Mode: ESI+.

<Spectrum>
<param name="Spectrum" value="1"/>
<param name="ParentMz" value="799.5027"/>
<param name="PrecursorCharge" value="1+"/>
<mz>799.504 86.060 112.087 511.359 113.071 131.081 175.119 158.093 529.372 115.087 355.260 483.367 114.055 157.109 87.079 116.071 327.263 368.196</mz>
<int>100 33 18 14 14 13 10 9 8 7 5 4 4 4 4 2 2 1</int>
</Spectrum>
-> Ion C36H67N10O10+, likely [M+H]+ of C36H66N10O10; structure open. (p = 0.86). Retention 4.1 min.
Annotated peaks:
  799.504: C36H67N10O10+ (precursor)
  175.119: C6H15N4O2+
  158.093: C6H12N3O2+
  157.109: C6H13N4O+
  131.081: C5H11N2O2+
  116.071: C5H10NO2+
  115.087: C5H11N2O+
  114.055: C5H8NO2+
  113.071: C5H9N2O+
  112.087: C5H10N3+
  86.060: C4H8NO+
Chance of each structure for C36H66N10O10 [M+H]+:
  0.07 CCCCCCCCCCCCC(=O)NC(CCCN(O)C=O)C(=O)NC(CCCNC(=N)N)C(=O)N(O)CCCC1NC(=O)C(CCCN(O)C=O)NC1=O (in silico)
  0.05 CC(C)CCCCCCCCCC(=O)NC(CCCN(O)C=O)C(=O)NC(CCCNC(=N)N)C(=O)N(O)CCCC1NC(=O)C(CCCN(O)C=O)NC1=O (in silico)
  0.03 CCC(C)CCCCCCCCC(=O)NC(CCCN(O)C=O)C(=O)NC(CCCNC(=N)N)C(=O)N(O)CCCC1NC(=O)C(CCCN(O)C=O)NC1=O (in silico)
  0.85 none of these

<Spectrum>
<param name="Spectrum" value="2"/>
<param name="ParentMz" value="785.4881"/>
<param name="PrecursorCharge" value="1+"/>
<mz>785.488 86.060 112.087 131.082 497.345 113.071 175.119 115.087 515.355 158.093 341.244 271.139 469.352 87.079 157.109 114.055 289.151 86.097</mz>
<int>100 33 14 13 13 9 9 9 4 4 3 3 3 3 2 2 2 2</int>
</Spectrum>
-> Tentative composition C35H65N10O10+. (p = 0.58). Retention 4.0 min.
Annotated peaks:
  785.488: C35H65N10O10+ (precursor)
  175.119: C6H15N4O2+
  158.093: C6H12N3O2+
  157.109: C6H13N4O+
  131.082: C5H11N2O2+
  115.087: C5H11N2O+
  114.055: C5H8NO2+
  113.071: C5H9N2O+
  112.087: C5H10N3+
  86.097: C5H12N+
  86.060: C4H8NO+

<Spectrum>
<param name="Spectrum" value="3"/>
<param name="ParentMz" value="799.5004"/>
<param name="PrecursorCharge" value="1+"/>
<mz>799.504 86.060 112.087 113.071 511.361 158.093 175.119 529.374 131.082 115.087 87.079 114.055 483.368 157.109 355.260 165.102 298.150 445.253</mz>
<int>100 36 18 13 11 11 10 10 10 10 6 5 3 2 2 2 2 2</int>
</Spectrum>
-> Ion C36H67N10O10+, likely [M+H]+ of C36H66N10O10; structure open. Likely class: Carboxylic acids and derivatives. (p = 0.86). Retention 4.1 min.
Annotated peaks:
  799.504: C36H67N10O10+ (precursor)
  175.119: C6H15N4O2+
  165.102: C9H13N2O+
  158.093: C6H12N3O2+
  157.109: C6H13N4O+
  131.082: C5H11N2O2+
  115.087: C5H11N2O+
  114.055: C5H8NO2+
  113.071: C5H9N2O+
  112.087: C5H10N3+
  86.060: C4H8NO+
Chance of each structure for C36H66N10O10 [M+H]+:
  0.07 CCCCCCCCCCCCC(=O)NC(CCCN(O)C=O)C(=O)NC(CCCNC(=N)N)C(=O)N(O)CCCC1NC(=O)C(CCCN(O)C=O)NC1=O (in silico)
  0.05 CC(C)CCCCCCCCCC(=O)NC(CCCN(O)C=O)C(=O)NC(CCCNC(=N)N)C(=O)N(O)CCCC1NC(=O)C(CCCN(O)C=O)NC1=O (in silico)
  0.03 CCC(C)CCCCCCCCC(=O)NC(CCCN(O)C=O)C(=O)NC(CCCNC(=N)N)C(=O)N(O)CCCC1NC(=O)C(CCCN(O)C=O)NC1=O (in silico)
  0.85 none of these

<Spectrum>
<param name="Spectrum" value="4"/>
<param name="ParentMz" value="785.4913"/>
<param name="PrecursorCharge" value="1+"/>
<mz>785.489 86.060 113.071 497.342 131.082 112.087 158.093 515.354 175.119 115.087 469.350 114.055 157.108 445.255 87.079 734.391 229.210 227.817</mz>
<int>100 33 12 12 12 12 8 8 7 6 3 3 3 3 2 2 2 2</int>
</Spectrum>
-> Tentative composition C35H65N10O10+. (p = 0.58). Retention 3.7 min.
Annotated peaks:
  785.489: C35H65N10O10+ (precursor)
  175.119: C6H15N4O2+
  158.093: C6H12N3O2+
  157.108: C6H13N4O+
  131.082: C5H11N2O2+
  115.087: C5H11N2O+
  114.055: C5H8NO2+
  113.071: C5H9N2O+
  112.087: C5H10N3+
  86.060: C4H8NO+

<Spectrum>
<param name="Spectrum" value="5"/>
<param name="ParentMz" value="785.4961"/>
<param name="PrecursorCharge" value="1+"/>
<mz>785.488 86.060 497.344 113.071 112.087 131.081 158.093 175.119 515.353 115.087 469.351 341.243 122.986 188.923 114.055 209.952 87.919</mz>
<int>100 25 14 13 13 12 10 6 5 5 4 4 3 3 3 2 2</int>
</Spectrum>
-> Fragments with one fitting formula: 131.081 C5H11N2O2+, 115.087 C5H11N2O+, 114.055 C5H8NO2+, 113.071 C5H9N2O+, 86.060 C4H8NO+. Retention 4.0 min.

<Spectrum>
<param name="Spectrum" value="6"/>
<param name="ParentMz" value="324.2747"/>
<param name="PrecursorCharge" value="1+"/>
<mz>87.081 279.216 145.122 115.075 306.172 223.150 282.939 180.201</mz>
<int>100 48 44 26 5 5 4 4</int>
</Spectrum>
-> Tentative composition C16H38NO5+. (p = 0.51). Retention 3.4 min.
Annotated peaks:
  279.216: C14H31O5+ (loss of C2H7N)
  145.122: C8H17O2+
  115.075: C6H11O2+
  87.081: C5H11O+

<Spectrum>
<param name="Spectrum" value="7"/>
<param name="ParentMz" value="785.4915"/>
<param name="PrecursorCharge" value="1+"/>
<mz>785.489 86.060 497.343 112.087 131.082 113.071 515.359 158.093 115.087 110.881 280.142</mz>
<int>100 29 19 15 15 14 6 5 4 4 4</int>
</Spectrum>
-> Tentative composition C35H65N10O10+. (p = 0.58). Retention 3.3 min.
Annotated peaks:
  785.489: C35H65N10O10+ (precursor)
  280.142: C12H18N5O3+
  158.093: C6H12N3O2+
  131.082: C5H11N2O2+
  115.087: C5H11N2O+
  113.071: C5H9N2O+
  112.087: C5H10N3+
  86.060: C4H8NO+

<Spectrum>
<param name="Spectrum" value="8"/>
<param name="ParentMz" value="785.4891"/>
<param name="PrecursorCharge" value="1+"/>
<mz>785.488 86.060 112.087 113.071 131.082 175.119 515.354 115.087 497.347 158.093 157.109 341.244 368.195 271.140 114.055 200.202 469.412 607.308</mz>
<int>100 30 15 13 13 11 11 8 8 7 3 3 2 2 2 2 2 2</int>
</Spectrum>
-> Tentative composition C35H65N10O10+. (p = 0.58). Retention 3.7 min.
Annotated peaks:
  785.488: C35H65N10O10+ (precursor)
  469.412: C26H53N4O3+
  200.202: C12H26NO+
  175.119: C6H15N4O2+
  158.093: C6H12N3O2+
  157.109: C6H13N4O+
  131.082: C5H11N2O2+
  115.087: C5H11N2O+
  114.055: C5H8NO2+
  113.071: C5H9N2O+
  112.087: C5H10N3+
  86.060: C4H8NO+

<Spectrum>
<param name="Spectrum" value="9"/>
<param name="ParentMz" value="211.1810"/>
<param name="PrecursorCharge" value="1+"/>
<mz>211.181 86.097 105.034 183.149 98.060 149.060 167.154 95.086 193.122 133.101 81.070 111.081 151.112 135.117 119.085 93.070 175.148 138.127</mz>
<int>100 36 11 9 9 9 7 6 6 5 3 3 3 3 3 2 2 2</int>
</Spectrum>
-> Tentative composition C12H23N2O+. (p = 0.61). Retention 3.6 min.
Annotated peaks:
  211.181: C12H23N2O+ (precursor)
  183.149: C10H19N2O+ (loss of C2H4)
  167.154: C10H19N2+ (loss of C2H4O)
  151.112: C10H15O+ (loss of C2H8N2)
  138.127: C9H16N+ (loss of C3H7NO)
  135.117: C10H15+ (loss of C2H8N2O)
  133.101: C10H13+ (loss of C2H10N2O)
  119.085: C9H11+ (loss of C3H12N2O)
  111.081: C7H11O+
  105.034: C7H5O+
  98.060: C5H8NO+
  95.086: C7H11+
  93.070: C7H9+
  86.097: C5H12N+
  81.070: C6H9+

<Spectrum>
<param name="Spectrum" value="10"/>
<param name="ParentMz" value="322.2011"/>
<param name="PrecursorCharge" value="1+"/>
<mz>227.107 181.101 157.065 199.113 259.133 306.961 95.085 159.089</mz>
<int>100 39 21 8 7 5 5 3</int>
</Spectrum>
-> Ion C18H28NO4+, likely [M+NH4]+ of C18H24O4; structure open. (p = 0.89). Retention 3.9 min.
Annotated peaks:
  259.133: C16H19O3+ (loss of C2H9NO)
  227.107: C15H15O2+ (loss of C3H13NO2)
  157.065: C11H9O+
  95.085: C7H11+

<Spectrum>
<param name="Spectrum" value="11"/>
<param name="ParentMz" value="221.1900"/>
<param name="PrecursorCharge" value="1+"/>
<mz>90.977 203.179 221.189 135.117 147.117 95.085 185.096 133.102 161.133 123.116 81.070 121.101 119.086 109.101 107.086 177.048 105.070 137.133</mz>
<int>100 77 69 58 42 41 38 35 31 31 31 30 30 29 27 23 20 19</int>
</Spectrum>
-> Ion C15H25O+, likely [M+H]+ of C15H24O; structure open. (p = 0.85). Retention 3.4 min.
Annotated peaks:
  221.189: C15H25O+ (precursor)
  203.179: C15H23+ (loss of H2O)
  161.133: C12H17+ (loss of C3H8O)
  147.117: C11H15+ (loss of C4H10O)
  137.133: C10H17+ (loss of C5H8O)
  135.117: C10H15+ (loss of C5H10O)
  133.102: C10H13+ (loss of C5H12O)
  123.116: C9H15+ (loss of C6H10O)
  121.101: C9H13+
  119.086: C9H11+
  109.101: C8H13+
  107.086: C8H11+
  105.070: C8H9+
  95.085: C7H11+
  81.070: C6H9+
Chance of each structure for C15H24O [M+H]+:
  0.17 b-Caryophyllene oxide, C=C1CCC2OC2(C)CCC2C1CC2(C)C
  0.06 .alpha.-Cedr-8(15)ene-9-ol, C=C1C(O)CC23CC1C(C)(C)C2CCC3C
  0.05 Vetiverol, CC1=CC(O)CC(C)C2CC(=C(C)C)CC12
  0.72 none of these

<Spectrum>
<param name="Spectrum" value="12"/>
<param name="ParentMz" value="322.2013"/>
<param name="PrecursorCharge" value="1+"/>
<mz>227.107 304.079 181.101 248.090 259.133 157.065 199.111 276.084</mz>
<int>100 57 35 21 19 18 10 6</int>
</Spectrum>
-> Ion C18H28NO4+, likely [M+NH4]+ of C18H24O4; structure open. (p = 0.88). Retention 3.8 min.
Annotated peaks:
  259.133: C16H19O3+ (loss of C2H9NO)
  227.107: C15H15O2+ (loss of C3H13NO2)
  157.065: C11H9O+

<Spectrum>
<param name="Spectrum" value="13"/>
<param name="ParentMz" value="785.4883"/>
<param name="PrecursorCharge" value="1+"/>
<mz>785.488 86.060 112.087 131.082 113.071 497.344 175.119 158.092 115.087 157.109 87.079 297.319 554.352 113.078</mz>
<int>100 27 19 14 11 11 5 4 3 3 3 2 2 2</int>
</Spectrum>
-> Tentative composition C35H65N10O10+. (p = 0.58). Retention 3.4 min.
Annotated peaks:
  785.488: C35H65N10O10+ (precursor)
  175.119: C6H15N4O2+
  158.092: C6H12N3O2+
  157.109: C6H13N4O+
  131.082: C5H11N2O2+
  115.087: C5H11N2O+
  113.071: C5H9N2O+
  112.087: C5H10N3+
  86.060: C4H8NO+

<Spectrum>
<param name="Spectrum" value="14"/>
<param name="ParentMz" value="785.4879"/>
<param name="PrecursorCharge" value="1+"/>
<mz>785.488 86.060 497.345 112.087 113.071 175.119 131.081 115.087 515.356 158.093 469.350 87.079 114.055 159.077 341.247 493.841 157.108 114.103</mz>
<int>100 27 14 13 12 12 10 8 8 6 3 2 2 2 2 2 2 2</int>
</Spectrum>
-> Tentative composition C35H65N10O10+. (p = 0.58). Retention 3.6 min.
Annotated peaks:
  785.488: C35H65N10O10+ (precursor)
  175.119: C6H15N4O2+
  159.077: C6H11N2O3+
  158.093: C6H12N3O2+
  157.108: C6H13N4O+
  131.081: C5H11N2O2+
  115.087: C5H11N2O+
  114.103: C5H12N3+
  114.055: C5H8NO2+
  113.071: C5H9N2O+
  112.087: C5H10N3+
  86.060: C4H8NO+

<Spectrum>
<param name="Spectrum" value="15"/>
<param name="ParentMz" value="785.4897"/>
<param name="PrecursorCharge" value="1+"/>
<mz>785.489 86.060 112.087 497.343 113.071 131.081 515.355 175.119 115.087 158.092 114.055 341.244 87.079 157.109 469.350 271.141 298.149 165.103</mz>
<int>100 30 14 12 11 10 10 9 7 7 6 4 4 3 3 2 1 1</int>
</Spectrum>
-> Tentative composition C35H65N10O10+. (p = 0.58). Retention 3.8 min.
Annotated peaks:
  785.489: C35H65N10O10+ (precursor)
  298.149: C11H24NO8+
  175.119: C6H15N4O2+
  165.103: C9H13N2O+
  158.092: C6H12N3O2+
  157.109: C6H13N4O+
  131.081: C5H11N2O2+
  115.087: C5H11N2O+
  114.055: C5H8NO2+
  113.071: C5H9N2O+
  112.087: C5H10N3+
  86.060: C4H8NO+

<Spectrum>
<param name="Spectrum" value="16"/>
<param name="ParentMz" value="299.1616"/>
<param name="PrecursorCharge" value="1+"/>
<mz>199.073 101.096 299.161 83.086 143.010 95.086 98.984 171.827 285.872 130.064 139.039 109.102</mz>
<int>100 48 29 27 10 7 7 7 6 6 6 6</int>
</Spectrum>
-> Likely Bis(2-butoxyethyl) hydrogen phosphate, CCCCOCCOP(=O)(O)OCCOCCCC or a close isomer (C12H27O6P, [M+H]+). Likely class: Organic phosphoric acids and derivatives. (p = 0.82). Retention 3.3 min.
Annotated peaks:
  299.161: C12H28O6P+ (precursor)
  199.073: C6H16O5P+
  143.010: C2H8O5P+
  139.039: C7H7O3+
  109.102: C8H13+
  101.096: C6H13O+
  98.984: H4O4P+
  95.086: C7H11+
  83.086: C6H11+
Chance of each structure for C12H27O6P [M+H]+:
  0.40 Bis(2-butoxyethyl) hydrogen phosphate, CCCCOCCOP(=O)(O)OCCOCCCC
  0.60 none of these

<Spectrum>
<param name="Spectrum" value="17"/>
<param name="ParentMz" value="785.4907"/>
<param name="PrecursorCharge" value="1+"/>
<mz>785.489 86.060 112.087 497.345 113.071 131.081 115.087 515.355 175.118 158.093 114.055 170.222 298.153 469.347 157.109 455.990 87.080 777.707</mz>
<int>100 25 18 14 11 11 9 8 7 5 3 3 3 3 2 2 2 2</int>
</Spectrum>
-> Tentative composition C35H65N10O10+. (p = 0.58). Retention 4.0 min.
Annotated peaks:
  785.489: C35H65N10O10+ (precursor)
  175.118: C6H15N4O2+
  158.093: C6H12N3O2+
  157.109: C6H13N4O+
  131.081: C5H11N2O2+
  115.087: C5H11N2O+
  114.055: C5H8NO2+
  113.071: C5H9N2O+
  112.087: C5H10N3+
  86.060: C4H8NO+

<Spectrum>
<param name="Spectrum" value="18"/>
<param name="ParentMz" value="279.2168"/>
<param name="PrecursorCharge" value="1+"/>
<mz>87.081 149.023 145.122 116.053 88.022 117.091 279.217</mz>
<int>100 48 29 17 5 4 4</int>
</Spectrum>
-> Ion C14H31O5+, likely [M+H]+ of C14H30O5; structure open. This scan alone may not settle the call. (p = 0.91). Retention 3.4 min.
Annotated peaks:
  279.217: C14H31O5+ (precursor)
  145.122: C8H17O2+
  87.081: C5H11O+
Chance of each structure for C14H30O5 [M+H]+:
  0.09 CCCCOCCOCCOCC(C)OCC(C)O (in silico)
  0.04 CCCCOCCOCCOCCCOCCCO (in silico)
  0.87 none of these

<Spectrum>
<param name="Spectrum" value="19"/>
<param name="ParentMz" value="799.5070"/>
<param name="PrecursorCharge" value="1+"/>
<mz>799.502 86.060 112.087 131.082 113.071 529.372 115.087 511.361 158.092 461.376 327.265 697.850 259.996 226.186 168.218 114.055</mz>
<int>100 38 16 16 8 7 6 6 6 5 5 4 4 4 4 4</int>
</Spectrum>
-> Ion C36H67N10O10+, likely [M+H]+ of C36H66N10O10; structure open. (p = 0.83). Retention 4.0 min.
Annotated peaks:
  799.502: C36H67N10O10+ (precursor)
  327.265: C18H35N2O3+
  158.092: C6H12N3O2+
  131.082: C5H11N2O2+
  115.087: C5H11N2O+
  114.055: C5H8NO2+
  113.071: C5H9N2O+
  112.087: C5H10N3+
  86.060: C4H8NO+
Chance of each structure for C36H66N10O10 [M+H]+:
  0.07 CCCCCCCCCCCCC(=O)NC(CCCN(O)C=O)C(=O)NC(CCCNC(=N)N)C(=O)N(O)CCCC1NC(=O)C(CCCN(O)C=O)NC1=O (in silico)
  0.05 CC(C)CCCCCCCCCC(=O)NC(CCCN(O)C=O)C(=O)NC(CCCNC(=N)N)C(=O)N(O)CCCC1NC(=O)C(CCCN(O)C=O)NC1=O (in silico)
  0.03 CCC(C)CCCCCCCCC(=O)NC(CCCN(O)C=O)C(=O)NC(CCCNC(=N)N)C(=O)N(O)CCCC1NC(=O)C(CCCN(O)C=O)NC1=O (in silico)
  0.85 none of these

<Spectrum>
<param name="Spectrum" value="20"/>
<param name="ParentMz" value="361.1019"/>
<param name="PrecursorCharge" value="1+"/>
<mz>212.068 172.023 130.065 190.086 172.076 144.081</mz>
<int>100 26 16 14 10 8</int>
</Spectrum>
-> Fragments with one fitting formula: 144.081 C10H10N+, 130.065 C9H8N+. Possible markers: 130.065 (indole methylene). Ranked ion formulas (unconfirmed): C15H18N2NaO7+, score 0.10. Retention 4.1 min.

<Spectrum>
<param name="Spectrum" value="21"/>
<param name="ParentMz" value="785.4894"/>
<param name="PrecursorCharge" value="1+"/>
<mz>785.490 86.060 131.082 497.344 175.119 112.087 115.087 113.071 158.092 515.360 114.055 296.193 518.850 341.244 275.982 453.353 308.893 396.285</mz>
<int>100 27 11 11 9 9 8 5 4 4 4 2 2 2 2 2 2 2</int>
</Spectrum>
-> Tentative composition C35H65N10O10+. (p = 0.58). Retention 3.5 min.
Annotated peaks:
  785.490: C35H65N10O10+ (precursor)
  175.119: C6H15N4O2+
  158.092: C6H12N3O2+
  131.082: C5H11N2O2+
  115.087: C5H11N2O+
  114.055: C5H8NO2+
  113.071: C5H9N2O+
  112.087: C5H10N3+
  86.060: C4H8NO+

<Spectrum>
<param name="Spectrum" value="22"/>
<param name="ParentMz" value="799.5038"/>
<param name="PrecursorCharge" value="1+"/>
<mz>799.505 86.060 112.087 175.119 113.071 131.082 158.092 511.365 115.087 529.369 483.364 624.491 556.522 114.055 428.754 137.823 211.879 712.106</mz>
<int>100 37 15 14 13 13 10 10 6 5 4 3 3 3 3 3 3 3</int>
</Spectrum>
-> Ion C36H67N10O10+, likely [M+H]+ of C36H66N10O10; structure open. (p = 0.85). Retention 4.1 min.
Annotated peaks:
  799.505: C36H67N10O10+ (precursor)
  175.119: C6H15N4O2+
  158.092: C6H12N3O2+
  131.082: C5H11N2O2+
  115.087: C5H11N2O+
  114.055: C5H8NO2+
  113.071: C5H9N2O+
  112.087: C5H10N3+
  86.060: C4H8NO+
Chance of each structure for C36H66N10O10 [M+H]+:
  0.07 CCCCCCCCCCCCC(=O)NC(CCCN(O)C=O)C(=O)NC(CCCNC(=N)N)C(=O)N(O)CCCC1NC(=O)C(CCCN(O)C=O)NC1=O (in silico)
  0.05 CC(C)CCCCCCCCCC(=O)NC(CCCN(O)C=O)C(=O)NC(CCCNC(=N)N)C(=O)N(O)CCCC1NC(=O)C(CCCN(O)C=O)NC1=O (in silico)
  0.03 CCC(C)CCCCCCCCC(=O)NC(CCCN(O)C=O)C(=O)NC(CCCNC(=N)N)C(=O)N(O)CCCC1NC(=O)C(CCCN(O)C=O)NC1=O (in silico)
  0.85 none of these

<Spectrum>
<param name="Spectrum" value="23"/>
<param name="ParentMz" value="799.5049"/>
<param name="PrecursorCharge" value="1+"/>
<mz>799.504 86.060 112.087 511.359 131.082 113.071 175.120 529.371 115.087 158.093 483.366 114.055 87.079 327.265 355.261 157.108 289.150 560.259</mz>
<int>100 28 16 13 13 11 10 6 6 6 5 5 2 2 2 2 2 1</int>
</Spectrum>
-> Ion C36H67N10O10+, likely [M+H]+ of C36H66N10O10; structure open. (p = 0.86). Retention 4.0 min.
Annotated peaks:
  799.504: C36H67N10O10+ (precursor)
  327.265: C18H35N2O3+
  289.150: C11H21N4O5+
  175.120: C6H15N4O2+
  158.093: C6H12N3O2+
  157.108: C6H13N4O+
  131.082: C5H11N2O2+
  115.087: C5H11N2O+
  114.055: C5H8NO2+
  113.071: C5H9N2O+
  112.087: C5H10N3+
  86.060: C4H8NO+
Chance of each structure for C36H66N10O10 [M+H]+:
  0.07 CCCCCCCCCCCCC(=O)NC(CCCN(O)C=O)C(=O)NC(CCCNC(=N)N)C(=O)N(O)CCCC1NC(=O)C(CCCN(O)C=O)NC1=O (in silico)
  0.05 CC(C)CCCCCCCCCC(=O)NC(CCCN(O)C=O)C(=O)NC(CCCNC(=N)N)C(=O)N(O)CCCC1NC(=O)C(CCCN(O)C=O)NC1=O (in silico)
  0.03 CCC(C)CCCCCCCCC(=O)NC(CCCN(O)C=O)C(=O)NC(CCCNC(=N)N)C(=O)N(O)CCCC1NC(=O)C(CCCN(O)C=O)NC1=O (in silico)
  0.85 none of these

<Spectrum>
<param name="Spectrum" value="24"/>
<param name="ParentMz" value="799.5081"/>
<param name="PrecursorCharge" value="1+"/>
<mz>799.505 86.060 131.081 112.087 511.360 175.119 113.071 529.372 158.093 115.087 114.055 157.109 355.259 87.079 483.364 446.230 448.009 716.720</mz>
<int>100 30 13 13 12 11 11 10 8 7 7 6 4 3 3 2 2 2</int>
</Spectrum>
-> Ion C36H67N10O10+, likely [M+H]+ of C36H66N10O10; structure open. Likely class: Carboxylic acids and derivatives. (p = 0.86). Retention 4.1 min.
Annotated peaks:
  799.505: C36H67N10O10+ (precursor)
  446.230: C23H32N3O6+
  175.119: C6H15N4O2+
  158.093: C6H12N3O2+
  157.109: C6H13N4O+
  131.081: C5H11N2O2+
  115.087: C5H11N2O+
  114.055: C5H8NO2+
  113.071: C5H9N2O+
  112.087: C5H10N3+
  86.060: C4H8NO+
Chance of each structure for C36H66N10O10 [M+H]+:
  0.07 CCCCCCCCCCCCC(=O)NC(CCCN(O)C=O)C(=O)NC(CCCNC(=N)N)C(=O)N(O)CCCC1NC(=O)C(CCCN(O)C=O)NC1=O (in silico)
  0.05 CC(C)CCCCCCCCCC(=O)NC(CCCN(O)C=O)C(=O)NC(CCCNC(=N)N)C(=O)N(O)CCCC1NC(=O)C(CCCN(O)C=O)NC1=O (in silico)
  0.03 CCC(C)CCCCCCCCC(=O)NC(CCCN(O)C=O)C(=O)NC(CCCNC(=N)N)C(=O)N(O)CCCC1NC(=O)C(CCCN(O)C=O)NC1=O (in silico)
  0.85 none of these

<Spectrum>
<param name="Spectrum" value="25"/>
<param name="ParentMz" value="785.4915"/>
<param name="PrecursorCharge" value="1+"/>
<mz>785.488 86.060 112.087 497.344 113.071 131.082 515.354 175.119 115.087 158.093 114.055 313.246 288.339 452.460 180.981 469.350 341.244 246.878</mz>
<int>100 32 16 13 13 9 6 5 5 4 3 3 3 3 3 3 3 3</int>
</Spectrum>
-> Tentative composition C35H65N10O10+. (p = 0.58). Retention 3.4 min.
Annotated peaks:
  785.488: C35H65N10O10+ (precursor)
  313.246: C13H29N8O+
  175.119: C6H15N4O2+
  158.093: C6H12N3O2+
  131.082: C5H11N2O2+
  115.087: C5H11N2O+
  114.055: C5H8NO2+
  113.071: C5H9N2O+
  112.087: C5H10N3+
  86.060: C4H8NO+

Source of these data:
Organism: Amycolatopsis
Mass spectrometer: Q-Exactive
Preparation in this study: Cell culture extracts analysed by LC-MS/MS on a Q-Exactive instrument.
Study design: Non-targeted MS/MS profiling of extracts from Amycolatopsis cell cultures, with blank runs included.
Method: Q-Exactive LC-MS/MS
Material: cell culture extract
Title: Amycolatopsis Extracts
Tags: Amycolatopsis, LC-MS/MS, extracts
